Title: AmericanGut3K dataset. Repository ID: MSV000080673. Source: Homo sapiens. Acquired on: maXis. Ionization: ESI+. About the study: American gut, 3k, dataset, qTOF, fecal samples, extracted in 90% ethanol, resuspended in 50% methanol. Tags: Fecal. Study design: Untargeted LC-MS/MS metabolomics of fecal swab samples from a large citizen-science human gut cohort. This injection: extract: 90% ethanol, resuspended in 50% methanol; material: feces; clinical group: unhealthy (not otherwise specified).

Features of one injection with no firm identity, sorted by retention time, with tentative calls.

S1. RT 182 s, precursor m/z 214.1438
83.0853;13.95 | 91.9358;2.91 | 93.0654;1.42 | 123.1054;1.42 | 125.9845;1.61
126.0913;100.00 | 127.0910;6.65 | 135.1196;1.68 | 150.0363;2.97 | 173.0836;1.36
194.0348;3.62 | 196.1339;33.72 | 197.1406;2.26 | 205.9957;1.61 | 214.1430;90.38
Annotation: Likely formula C11H19NO3 ([M+H]+, ion C11H20NO3+). A better scan would help confirm this.
Peaks: m/z 214.1430 C11H20NO3+ precursor | m/z 126.0913 C7H12NO+ (C4H8O2 lost) | m/z 83.0853 C6H11+ (C5H9NO3 lost)

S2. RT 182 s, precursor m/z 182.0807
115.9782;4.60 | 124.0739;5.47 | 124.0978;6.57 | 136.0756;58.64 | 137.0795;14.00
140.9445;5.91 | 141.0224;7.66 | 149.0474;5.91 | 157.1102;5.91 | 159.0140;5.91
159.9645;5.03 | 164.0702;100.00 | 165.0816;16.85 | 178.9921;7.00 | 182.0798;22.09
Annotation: Likely formula C9H11NO3 ([M+H]+, ion C9H12NO3+). A better scan would help confirm this.
Peaks: m/z 182.0798 C9H12NO3+ precursor | m/z 164.0702 C9H10NO2+ (H2O lost) | m/z 136.0756 C8H10NO+ (CH2O2 lost)

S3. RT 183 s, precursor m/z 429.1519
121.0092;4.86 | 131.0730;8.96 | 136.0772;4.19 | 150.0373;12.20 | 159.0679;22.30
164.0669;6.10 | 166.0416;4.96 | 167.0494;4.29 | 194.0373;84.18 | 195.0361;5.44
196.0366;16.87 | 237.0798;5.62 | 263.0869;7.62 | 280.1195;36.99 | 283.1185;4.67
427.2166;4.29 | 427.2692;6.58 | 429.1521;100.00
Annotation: Tentative composition C22H26ClN4OS+.
Peaks: m/z 429.1521 C22H26ClN4OS+ precursor | m/z 280.1195 C14H19ClN3O+ (C8H7NS lost) | m/z 237.0798 C10H13N4OS+ (C12H13Cl lost) | m/z 167.0494 C12H7O+ | m/z 166.0416 C9H9ClN+ | m/z 159.0679 C7H12ClN2+ | m/z 150.0373 C8H8NS+ | m/z 131.0730 C9H9N+•

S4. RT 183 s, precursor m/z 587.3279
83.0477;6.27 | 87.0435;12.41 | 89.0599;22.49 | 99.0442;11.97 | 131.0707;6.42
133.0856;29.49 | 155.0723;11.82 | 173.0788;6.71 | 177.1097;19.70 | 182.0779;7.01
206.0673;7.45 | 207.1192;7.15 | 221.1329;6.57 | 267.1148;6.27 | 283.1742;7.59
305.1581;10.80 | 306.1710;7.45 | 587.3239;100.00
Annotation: Tentative composition C26H51O14+. A better scan would help confirm this.

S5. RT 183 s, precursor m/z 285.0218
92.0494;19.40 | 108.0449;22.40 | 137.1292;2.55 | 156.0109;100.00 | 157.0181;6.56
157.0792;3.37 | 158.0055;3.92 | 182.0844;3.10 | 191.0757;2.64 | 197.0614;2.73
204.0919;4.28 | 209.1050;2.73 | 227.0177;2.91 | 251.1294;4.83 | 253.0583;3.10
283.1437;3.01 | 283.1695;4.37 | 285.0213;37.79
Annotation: [M+H]+ of C10H9ClN4O2S; best candidate, uncertain: Sulfachloropyridazine, Nc1ccc(S(=O)(=O)Nc2ccc(Cl)nn2)cc1. Class: Benzene and substituted derivatives. A better scan would help confirm this.
Peaks: m/z 285.0213 C10H10ClN4O2S+ precursor | m/z 157.0181 C4H5N4OS+ (C6H5ClO lost) | m/z 156.0109 C6H6NO2S+ (C4H4ClN3 lost) | m/z 108.0449 C6H6NO+ (C4H4ClN3OS lost) | m/z 92.0494 C6H6N+ (C4H4ClN3O2S lost)
Candidates for C10H9ClN4O2S [M+H]+, with the chance of each: Sulfachloropyridazine, Nc1ccc(S(=O)(=O)Nc2ccc(Cl)nn2)cc1 (0.58) | Sulfaclozine, Nc1ccc(S(=O)(=O)Nc2cncc(Cl)n2)cc1 (0.23) | not listed (0.19)

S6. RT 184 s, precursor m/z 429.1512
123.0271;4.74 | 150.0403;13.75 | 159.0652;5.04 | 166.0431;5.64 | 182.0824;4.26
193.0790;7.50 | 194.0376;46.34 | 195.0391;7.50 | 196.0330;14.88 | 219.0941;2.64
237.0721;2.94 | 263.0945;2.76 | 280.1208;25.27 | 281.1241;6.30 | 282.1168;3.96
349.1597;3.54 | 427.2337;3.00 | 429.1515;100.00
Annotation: [M+H]+ of C22H25ClN4OS; best candidate, uncertain: CSc1ccccc1C(=N)N1CCN(CCc2cc3c(cc2Cl)NC(=O)C3)CC1. Class: Indoles and derivatives.
Peaks: m/z 429.1515 C22H26ClN4OS+ precursor | m/z 280.1208 C14H19ClN3O+ (C8H7NS lost) | m/z 237.0721 C16H13S+ (C6H13ClN4O lost) | m/z 196.0330 C13H8S+• | m/z 194.0376 C8H8N3OS+ | m/z 193.0790 C10H13N2S+ | m/z 166.0431 C7H8N3S+ | m/z 159.0652 C8H7N4+
Candidates for C22H25ClN4OS [M+H]+, with the chance of each: CSc1ccccc1C(=N)N1CCN(CCc2cc3c(cc2Cl)NC(=O)C3)CC1 (0.61) | not listed (0.39)

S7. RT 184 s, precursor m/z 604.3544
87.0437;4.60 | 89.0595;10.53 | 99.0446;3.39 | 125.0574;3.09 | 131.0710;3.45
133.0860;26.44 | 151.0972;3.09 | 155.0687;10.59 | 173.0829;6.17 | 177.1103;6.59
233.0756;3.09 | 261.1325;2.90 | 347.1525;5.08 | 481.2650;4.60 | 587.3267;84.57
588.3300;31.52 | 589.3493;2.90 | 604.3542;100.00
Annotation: Likely formula C26H50O14 ([M+NH4]+, ion C26H54NO14+).
Peaks: m/z 604.3542 C26H54NO14+ precursor | m/z 587.3267 C26H51O14+ (NH3 lost) | m/z 347.1525 C12H27O11+ | m/z 133.0860 C6H13O3+ | m/z 99.0446 C5H7O2+ | m/z 89.0595 C4H9O2+ | m/z 87.0437 C4H7O2+
Candidates for C26H50O14 [M+NH4]+, with the chance of each: OCCOCCOCCOCCOCCOC1COC2C(OCCOCCOCCOCCOCCO)COC12 (in silico) (0.10) | O=C(CCCCC(=O)OCCOCCOCCOCCOCCO)OCCOCCOCCOCCOCCO (in silico) (0.04) | not listed (0.86)

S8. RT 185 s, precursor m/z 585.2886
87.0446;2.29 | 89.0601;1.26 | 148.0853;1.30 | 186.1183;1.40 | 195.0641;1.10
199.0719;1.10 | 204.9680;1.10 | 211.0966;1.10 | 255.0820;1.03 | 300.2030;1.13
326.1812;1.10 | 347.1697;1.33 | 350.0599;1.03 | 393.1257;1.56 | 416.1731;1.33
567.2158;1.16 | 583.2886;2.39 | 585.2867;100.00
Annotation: Tentative composition C24H50KO13+. A better scan would help confirm this.

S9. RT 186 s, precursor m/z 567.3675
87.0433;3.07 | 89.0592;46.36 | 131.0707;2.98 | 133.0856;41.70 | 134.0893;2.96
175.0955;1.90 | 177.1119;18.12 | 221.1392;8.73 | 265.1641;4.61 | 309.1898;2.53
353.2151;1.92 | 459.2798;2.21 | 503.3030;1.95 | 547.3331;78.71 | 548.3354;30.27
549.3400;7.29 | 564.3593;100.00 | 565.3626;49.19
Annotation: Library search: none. Formula: undetermined. Small ions: 133.0856 C6H13O3+, 89.0592 C4H9O2+.

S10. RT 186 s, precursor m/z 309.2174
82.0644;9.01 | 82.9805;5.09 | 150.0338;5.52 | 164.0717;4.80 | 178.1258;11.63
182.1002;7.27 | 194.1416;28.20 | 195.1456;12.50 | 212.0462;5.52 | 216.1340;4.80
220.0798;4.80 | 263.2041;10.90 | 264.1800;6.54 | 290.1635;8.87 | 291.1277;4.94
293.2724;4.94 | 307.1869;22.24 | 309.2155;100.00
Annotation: Tentative composition C17H29N2O3+. A better scan would help confirm this.

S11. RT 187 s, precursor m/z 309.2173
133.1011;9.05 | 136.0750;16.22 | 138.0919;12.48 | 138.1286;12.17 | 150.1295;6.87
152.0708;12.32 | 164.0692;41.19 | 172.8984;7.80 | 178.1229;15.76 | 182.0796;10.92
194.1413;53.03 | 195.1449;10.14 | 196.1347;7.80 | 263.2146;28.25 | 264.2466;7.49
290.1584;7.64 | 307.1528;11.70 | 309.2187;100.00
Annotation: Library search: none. Formula: undetermined. Small ions: 152.0708 C8H10NO2+, 133.1011 C10H13+.

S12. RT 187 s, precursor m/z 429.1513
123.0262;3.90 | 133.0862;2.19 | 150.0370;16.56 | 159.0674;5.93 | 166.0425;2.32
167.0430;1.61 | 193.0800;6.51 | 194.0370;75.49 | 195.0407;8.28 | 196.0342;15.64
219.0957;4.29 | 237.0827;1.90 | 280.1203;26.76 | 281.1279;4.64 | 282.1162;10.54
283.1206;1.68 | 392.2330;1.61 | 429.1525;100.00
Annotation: [M+H]+ of C22H25ClN4OS; best candidate, uncertain: CSc1ccccc1C(=N)N1CCN(CCc2cc3c(cc2Cl)NC(=O)C3)CC1. Class: Indoles and derivatives.
Peaks: m/z 429.1525 C22H26ClN4OS+ precursor | m/z 282.1162 C19H19Cl+• | m/z 280.1203 C14H19ClN3O+ (C8H7NS lost) | m/z 196.0342 C13H8S+• | m/z 193.0800 C9H18ClS+ | m/z 159.0674 C7H12ClN2+ | m/z 150.0370 C8H8NS+ | m/z 123.0262 C7H7S+
Candidates for C22H25ClN4OS [M+H]+, with the chance of each: CSc1ccccc1C(=N)N1CCN(CCc2cc3c(cc2Cl)NC(=O)C3)CC1 (0.63) | not listed (0.37)

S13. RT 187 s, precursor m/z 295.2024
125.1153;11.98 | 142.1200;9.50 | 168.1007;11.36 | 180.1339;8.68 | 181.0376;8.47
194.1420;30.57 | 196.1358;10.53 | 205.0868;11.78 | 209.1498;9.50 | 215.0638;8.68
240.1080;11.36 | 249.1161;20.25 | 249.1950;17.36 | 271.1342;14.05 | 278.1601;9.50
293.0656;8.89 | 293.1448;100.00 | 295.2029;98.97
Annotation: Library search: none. Formula: undetermined.

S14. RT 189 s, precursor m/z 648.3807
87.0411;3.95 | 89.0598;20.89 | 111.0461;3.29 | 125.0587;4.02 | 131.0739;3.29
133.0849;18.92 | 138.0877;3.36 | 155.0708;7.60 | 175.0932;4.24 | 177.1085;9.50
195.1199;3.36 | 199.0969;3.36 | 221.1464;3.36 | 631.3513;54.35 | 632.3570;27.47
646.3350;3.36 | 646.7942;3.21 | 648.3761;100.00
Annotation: Likely formula C28H54O15 ([M+NH4]+, ion C28H58NO15+).
Peaks: m/z 648.3761 C28H58NO15+ precursor | m/z 631.3513 C28H55O15+ (NH3 lost) | m/z 199.0969 C10H15O4+ | m/z 155.0708 C8H11O3+ | m/z 133.0849 C6H13O3+ | m/z 125.0587 C7H9O2+ | m/z 89.0598 C4H9O2+
Candidates for C28H54O15 [M+NH4]+, with the chance of each: OCCOCCOCCOCCOCCOCCOC1COC2C(OCCOCCOCCOCCOCCO)COC12 (in silico) (0.08) | O=C(O)CCCCC(=O)OCCOCCOCCOCCOCCOCCOCCOCCOCCOCCOCCO (0.05) | not listed (0.87)

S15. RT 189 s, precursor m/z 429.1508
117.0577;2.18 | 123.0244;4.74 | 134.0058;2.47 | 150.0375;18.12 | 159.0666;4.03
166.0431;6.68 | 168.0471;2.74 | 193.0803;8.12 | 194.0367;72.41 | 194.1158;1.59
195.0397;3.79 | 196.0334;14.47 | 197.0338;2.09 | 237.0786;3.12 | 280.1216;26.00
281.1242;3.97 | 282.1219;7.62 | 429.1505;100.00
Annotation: [M+H]+ of C22H25ClN4OS; best candidate, uncertain: CSc1ccccc1C(=N)N1CCN(CCc2cc3c(cc2Cl)NC(=O)C3)CC1. Class: Indoles and derivatives.
Peaks: m/z 429.1505 C22H26ClN4OS+ precursor | m/z 280.1216 C14H19ClN3O+ (C8H7NS lost) | m/z 237.0786 C12H14ClN2O+ (C10H12N2S lost) | m/z 196.0334 C13H8S+• | m/z 194.0367 C10H9ClNO+ | m/z 193.0803 C9H18ClS+ | m/z 166.0431 C7H8N3S+ | m/z 159.0666 C8H7N4+ | m/z 150.0375 C8H8NS+
Candidates for C22H25ClN4OS [M+H]+, with the chance of each: CSc1ccccc1C(=N)N1CCN(CCc2cc3c(cc2Cl)NC(=O)C3)CC1 (0.63) | not listed (0.37)

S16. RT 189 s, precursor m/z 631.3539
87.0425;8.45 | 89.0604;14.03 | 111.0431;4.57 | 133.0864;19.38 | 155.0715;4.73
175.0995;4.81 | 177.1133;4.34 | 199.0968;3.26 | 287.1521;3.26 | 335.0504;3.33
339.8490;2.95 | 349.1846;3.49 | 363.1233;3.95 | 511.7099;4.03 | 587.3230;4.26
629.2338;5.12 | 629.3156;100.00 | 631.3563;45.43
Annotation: Tentative composition C28H55O15+. A better scan would help confirm this.

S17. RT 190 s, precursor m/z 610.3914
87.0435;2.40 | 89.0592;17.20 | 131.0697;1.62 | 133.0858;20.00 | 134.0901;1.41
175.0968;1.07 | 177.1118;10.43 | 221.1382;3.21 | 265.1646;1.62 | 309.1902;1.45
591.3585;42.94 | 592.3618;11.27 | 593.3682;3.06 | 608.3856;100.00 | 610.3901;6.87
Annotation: [M+NH4]+ of C26H54O14; best candidate, uncertain: HO-PEG13-OH, OCCOCCOCCOCCOCCOCCOCCOCCOCCOCCOCCOCCOCCO. The selected precursor is its M+2 isotope peak.

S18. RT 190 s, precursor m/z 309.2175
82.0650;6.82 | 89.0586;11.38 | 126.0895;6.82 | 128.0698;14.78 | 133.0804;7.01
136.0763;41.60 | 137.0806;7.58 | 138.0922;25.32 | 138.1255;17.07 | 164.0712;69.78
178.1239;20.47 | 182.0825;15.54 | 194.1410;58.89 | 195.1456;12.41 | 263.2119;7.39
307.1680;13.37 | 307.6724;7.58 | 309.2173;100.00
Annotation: Likely formula C17H28N2O3 ([M+H]+, ion C17H29N2O3+). A better scan would help confirm this.
Peaks: m/z 309.2173 C17H29N2O3+ precursor | m/z 263.2119 C16H27N2O+ (CH2O2 lost) | m/z 194.1410 C11H18N2O+• | m/z 164.0712 C9H10NO2+ (C8H19NO lost) | m/z 136.0763 C8H10NO+ (C9H19NO2 lost) | m/z 128.0698 C6H10NO2+ (C11H19NO lost) | m/z 82.0650 C5H8N+

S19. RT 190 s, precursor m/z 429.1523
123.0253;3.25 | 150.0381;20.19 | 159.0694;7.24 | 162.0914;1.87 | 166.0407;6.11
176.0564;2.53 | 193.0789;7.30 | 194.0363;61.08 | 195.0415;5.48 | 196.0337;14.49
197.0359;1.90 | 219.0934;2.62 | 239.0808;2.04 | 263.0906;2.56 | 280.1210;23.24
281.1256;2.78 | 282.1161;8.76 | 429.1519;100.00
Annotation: [M+H]+ of C22H25ClN4OS; best candidate, uncertain: CSc1ccccc1C(=N)N1CCN(CCc2cc3c(cc2Cl)NC(=O)C3)CC1. Class: Indoles and derivatives.
Peaks: m/z 429.1519 C22H26ClN4OS+ precursor | m/z 282.1161 C19H19Cl+• | m/z 280.1210 C14H19ClN3O+ (C8H7NS lost) | m/z 219.0934 C14H16Cl+ | m/z 196.0337 C13H8S+• | m/z 194.0363 C10H9ClNO+ | m/z 193.0789 C10H13N2S+ | m/z 166.0407 C9H9ClN+ | m/z 159.0694 C5H11N4S+ | m/z 123.0253 C7H7S+
Candidates for C22H25ClN4OS [M+H]+, with the chance of each: CSc1ccccc1C(=N)N1CCN(CCc2cc3c(cc2Cl)NC(=O)C3)CC1 (0.63) | not listed (0.37)

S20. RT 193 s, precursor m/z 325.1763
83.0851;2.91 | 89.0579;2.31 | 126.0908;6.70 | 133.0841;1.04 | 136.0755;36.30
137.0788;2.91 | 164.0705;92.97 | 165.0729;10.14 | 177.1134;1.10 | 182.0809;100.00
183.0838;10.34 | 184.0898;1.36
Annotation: Tentative composition C16H25N2O5+. Another ion of the same compound would help confirm this.
Peaks: m/z 182.0809 C9H12NO3+ (C7H13NO2 lost) | m/z 164.0705 C9H10NO2+ (C7H15NO3 lost) | m/z 136.0755 C8H10NO+ (C8H15NO4 lost) | m/z 126.0908 C7H12NO+ (C9H13NO4 lost)

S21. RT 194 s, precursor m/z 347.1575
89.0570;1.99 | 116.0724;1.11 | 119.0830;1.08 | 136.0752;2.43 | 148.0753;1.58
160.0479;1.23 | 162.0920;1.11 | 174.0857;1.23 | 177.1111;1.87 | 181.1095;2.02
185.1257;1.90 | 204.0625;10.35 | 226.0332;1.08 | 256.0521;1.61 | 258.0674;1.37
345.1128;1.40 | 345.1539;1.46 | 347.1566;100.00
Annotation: Tentative composition C16H24N2NaO5+.
Peaks: m/z 347.1566 C16H24N2NaO5+ precursor | m/z 204.0625 C9H11NNaO3+ (C7H13NO2 lost) | m/z 185.1257 C7H18N2NaO2+ (C9H6O3 lost) | m/z 181.1095 C10H15NO2+• | m/z 177.1111 C8H17O4+ (C8H7N2NaO lost) | m/z 148.0753 C9H10NO+ (C7H14NNaO4 lost) | m/z 136.0752 C8H10NO+
Candidates for C16H24N2O5 [M+Na]+, with the chance of each: CC(C)CC(NC(=O)C(O)C(N)Cc1ccc(O)cc1)C(=O)O (0.14) | not listed (0.86)

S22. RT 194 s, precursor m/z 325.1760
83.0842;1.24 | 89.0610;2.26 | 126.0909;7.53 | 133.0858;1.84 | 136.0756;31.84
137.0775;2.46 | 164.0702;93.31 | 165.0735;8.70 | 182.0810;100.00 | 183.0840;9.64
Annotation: Tentative composition C16H25N2O5+. Another ion of the same compound would help confirm this.
Peaks: m/z 182.0810 C9H12NO3+ (C7H13NO2 lost) | m/z 164.0702 C9H10NO2+ (C7H15NO3 lost) | m/z 136.0756 C8H10NO+ (C8H15NO4 lost) | m/z 126.0909 C7H12NO+ (C9H13NO4 lost)

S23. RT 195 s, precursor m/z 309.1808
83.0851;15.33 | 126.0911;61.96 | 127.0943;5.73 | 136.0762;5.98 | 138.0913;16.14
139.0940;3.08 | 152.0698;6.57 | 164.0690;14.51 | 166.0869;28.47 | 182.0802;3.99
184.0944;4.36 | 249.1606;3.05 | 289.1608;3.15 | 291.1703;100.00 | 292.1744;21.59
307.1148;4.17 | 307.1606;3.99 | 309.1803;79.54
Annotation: Ion formula C16H25N2O4+; adduct and structure open. A better scan would help confirm this.
Peaks: m/z 309.1803 C16H25N2O4+ precursor | m/z 291.1703 C16H23N2O3+ (H2O lost) | m/z 166.0869 C9H12NO2+ (C7H13NO2 lost) | m/z 152.0698 C8H10NO2+ (C8H15NO2 lost) | m/z 138.0913 C8H12NO+ (C8H13NO3 lost) | m/z 136.0762 C8H10NO+ (C8H15NO3 lost) | m/z 126.0911 C7H12NO+ (C9H13NO3 lost) | m/z 83.0851 C6H11+

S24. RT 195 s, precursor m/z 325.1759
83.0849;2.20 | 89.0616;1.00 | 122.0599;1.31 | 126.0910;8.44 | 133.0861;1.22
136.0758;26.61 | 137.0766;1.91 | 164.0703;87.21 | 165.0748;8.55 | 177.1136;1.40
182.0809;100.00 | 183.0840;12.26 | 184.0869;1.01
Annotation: Tentative composition C16H25N2O5+. Another ion of the same compound would help confirm this.
Peaks: m/z 182.0809 C9H12NO3+ (C7H13NO2 lost) | m/z 164.0703 C9H10NO2+ (C7H15NO3 lost) | m/z 136.0758 C8H10NO+ (C8H15NO4 lost) | m/z 126.0910 C7H12NO+ (C9H13NO4 lost)

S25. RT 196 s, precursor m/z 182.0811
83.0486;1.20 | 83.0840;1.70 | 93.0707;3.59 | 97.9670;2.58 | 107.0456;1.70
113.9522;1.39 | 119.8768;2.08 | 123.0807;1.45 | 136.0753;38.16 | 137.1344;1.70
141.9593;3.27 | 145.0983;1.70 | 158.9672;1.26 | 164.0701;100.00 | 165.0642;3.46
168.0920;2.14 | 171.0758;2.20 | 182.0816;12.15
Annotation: Likely formula C9H11NO3 ([M+H]+, ion C9H12NO3+). A better scan would help confirm this.
Peaks: m/z 182.0816 C9H12NO3+ precursor | m/z 164.0701 C9H10NO2+ (H2O lost) | m/z 136.0753 C8H10NO+ (CH2O2 lost)
